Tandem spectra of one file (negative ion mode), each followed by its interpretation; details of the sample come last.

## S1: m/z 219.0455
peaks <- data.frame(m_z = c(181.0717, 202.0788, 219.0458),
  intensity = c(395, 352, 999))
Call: Likely Mannitol, OCC(O)C(O)C(O)C(O)CO or a close isomer (C6H14O6, [M+Cl]-). The selected precursor is its M+2 isotope peak.

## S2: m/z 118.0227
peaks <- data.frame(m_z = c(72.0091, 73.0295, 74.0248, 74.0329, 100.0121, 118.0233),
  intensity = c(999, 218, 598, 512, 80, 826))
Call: The ion is C4H5O4-. The selected precursor is its M+1 isotope peak.

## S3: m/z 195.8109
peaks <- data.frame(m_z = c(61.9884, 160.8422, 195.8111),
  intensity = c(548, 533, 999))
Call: Reads as inorganic or metal-containing ion.

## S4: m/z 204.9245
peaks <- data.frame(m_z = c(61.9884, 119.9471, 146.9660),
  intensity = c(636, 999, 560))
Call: Reads as inorganic or metal-containing ion.

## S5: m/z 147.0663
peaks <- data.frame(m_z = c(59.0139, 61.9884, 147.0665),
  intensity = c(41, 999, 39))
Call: The ion is C6H11O4-. Some main peaks are unassigned, so the spectrum may be mixed.

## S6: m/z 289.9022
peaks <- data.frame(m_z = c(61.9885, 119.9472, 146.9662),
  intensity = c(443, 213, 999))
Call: Reads as inorganic or metal-containing ion.

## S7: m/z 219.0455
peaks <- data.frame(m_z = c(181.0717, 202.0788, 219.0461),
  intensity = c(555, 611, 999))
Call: Best ion formula, uncertain: C6H14ClO6-. The selected precursor is its M+2 isotope peak.

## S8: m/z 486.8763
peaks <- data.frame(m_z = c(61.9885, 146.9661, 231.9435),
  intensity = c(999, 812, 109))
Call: Reads as inorganic or metal-containing ion.

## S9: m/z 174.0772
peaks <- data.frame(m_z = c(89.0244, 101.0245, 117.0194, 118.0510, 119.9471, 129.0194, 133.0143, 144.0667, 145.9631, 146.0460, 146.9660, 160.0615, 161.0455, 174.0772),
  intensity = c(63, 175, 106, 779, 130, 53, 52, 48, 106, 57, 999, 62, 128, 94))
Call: Ion C7H12NO4-, likely [M-H]- of C7H13NO4; structure open. Some main peaks are unassigned, so the spectrum may be mixed.

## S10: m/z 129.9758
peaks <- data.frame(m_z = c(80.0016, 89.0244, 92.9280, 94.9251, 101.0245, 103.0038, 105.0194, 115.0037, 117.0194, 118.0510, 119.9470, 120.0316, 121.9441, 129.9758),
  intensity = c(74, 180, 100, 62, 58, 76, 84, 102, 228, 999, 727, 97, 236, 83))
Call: Not annotated.

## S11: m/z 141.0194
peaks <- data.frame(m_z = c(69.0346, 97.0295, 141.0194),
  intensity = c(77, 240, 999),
  assignment = c("C4H5O- (loss of C2O3)", "C5H5O2- (loss of CO2)", "C6H5O4- (precursor)"))
Call: Ion C6H5O4-, likely [M-H]- of C6H6O4; structure open.
Structure candidates for C6H6O4 [M-H]-, most likely first: 4-hydroxymuconic semialdehyde, O=CC=C(O)C=CC(=O)O: 0.12 | 5-hydroxymethyl-2-furancarboxylic acid, O=C(O)c1ccc(CO)o1: 0.10 | 2-hydroxy-6-oxohexa-2,4-dienoic acid, O=CC=CC=C(O)C(=O)O: 0.04 | cis,cis-muconic acid, O=C(O)C=CC=CC(=O)O: 0.04 | something else: 0.70

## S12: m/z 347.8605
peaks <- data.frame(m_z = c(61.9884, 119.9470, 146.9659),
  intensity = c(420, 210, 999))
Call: Reads as inorganic or metal-containing ion.

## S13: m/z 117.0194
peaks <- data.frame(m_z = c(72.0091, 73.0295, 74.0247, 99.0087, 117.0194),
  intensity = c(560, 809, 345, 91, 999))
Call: Likely Succinic acid, O=C(O)CCC(=O)O (C4H6O4, [M-H]-).

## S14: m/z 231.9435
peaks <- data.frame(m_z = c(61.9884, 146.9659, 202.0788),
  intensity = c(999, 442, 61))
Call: Probably not a sample metabolite as such: salt cluster ion, N3O9Na2-.

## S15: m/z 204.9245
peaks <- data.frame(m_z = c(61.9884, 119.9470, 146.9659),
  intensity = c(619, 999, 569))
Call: Reads as inorganic or metal-containing ion.

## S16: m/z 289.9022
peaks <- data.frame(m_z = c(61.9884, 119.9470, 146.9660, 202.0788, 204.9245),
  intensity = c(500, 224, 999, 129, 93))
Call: Reads as inorganic or metal-containing ion.

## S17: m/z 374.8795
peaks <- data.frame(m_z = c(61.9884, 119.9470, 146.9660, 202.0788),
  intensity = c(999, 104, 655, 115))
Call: Reads as inorganic or metal-containing ion.

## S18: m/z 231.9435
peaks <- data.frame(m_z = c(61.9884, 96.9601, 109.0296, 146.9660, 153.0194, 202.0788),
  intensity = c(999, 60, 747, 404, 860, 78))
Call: Probably not a sample metabolite as such: salt cluster ion, N3O9Na2-.

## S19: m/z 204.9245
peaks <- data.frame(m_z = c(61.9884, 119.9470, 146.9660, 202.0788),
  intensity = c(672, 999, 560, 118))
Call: Reads as inorganic or metal-containing ion.

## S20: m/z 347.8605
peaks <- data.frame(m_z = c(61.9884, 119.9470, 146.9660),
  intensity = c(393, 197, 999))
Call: Reads as inorganic or metal-containing ion.

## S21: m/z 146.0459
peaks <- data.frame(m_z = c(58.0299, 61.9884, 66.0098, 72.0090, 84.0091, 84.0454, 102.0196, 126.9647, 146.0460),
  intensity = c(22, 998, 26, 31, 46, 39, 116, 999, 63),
  assignment = c(NA, NA, NA, NA, "C3H2NO2- (loss of C2H6O2)", NA, "C3H4NO3- (loss of C2H4O)", NA, "C5H8NO4- (precursor)"))
Call: The ion is C5H8NO4-.

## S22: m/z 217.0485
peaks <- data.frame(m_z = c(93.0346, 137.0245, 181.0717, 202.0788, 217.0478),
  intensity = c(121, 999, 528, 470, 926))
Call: Best ion formula, uncertain: C6H14ClO6-.

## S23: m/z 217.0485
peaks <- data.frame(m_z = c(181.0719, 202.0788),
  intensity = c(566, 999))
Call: The ion is C6H14ClO6-.

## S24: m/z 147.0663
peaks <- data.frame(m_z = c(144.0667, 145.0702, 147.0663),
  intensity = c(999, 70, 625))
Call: The ion is C6H11O4-. A better scan would help confirm this. Some main peaks are unassigned, so the spectrum may be mixed.

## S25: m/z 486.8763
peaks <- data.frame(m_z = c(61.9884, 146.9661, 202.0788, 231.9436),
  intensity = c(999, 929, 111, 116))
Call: Reads as inorganic or metal-containing ion.

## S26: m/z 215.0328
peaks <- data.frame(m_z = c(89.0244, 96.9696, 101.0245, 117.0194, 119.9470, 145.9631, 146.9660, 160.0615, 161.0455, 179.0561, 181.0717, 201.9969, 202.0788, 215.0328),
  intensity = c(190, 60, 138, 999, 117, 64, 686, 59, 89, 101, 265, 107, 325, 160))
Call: Precursor loses HCl to 179.0561. Low-mass fragments fit 117.0194 C4H5O4-, 101.0245 C4H5O3-, 89.0244 C3H5O3-. Often a marker: 89.0244 (lactate); isomers are possible.

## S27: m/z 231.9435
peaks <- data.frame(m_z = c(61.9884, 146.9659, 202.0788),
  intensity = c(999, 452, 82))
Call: Probably not a sample metabolite as such: salt cluster ion, N3O9Na2-.

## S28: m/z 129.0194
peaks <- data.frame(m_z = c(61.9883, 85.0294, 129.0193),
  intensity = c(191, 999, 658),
  assignment = c(NA, "C4H5O2- (loss of CO2)", "C5H5O4- (precursor)"))
Call: The ion is C5H5O4-.

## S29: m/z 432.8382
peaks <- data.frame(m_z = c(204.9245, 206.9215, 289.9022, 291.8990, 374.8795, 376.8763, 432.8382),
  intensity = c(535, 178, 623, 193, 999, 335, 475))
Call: Reads as inorganic or metal-containing ion.
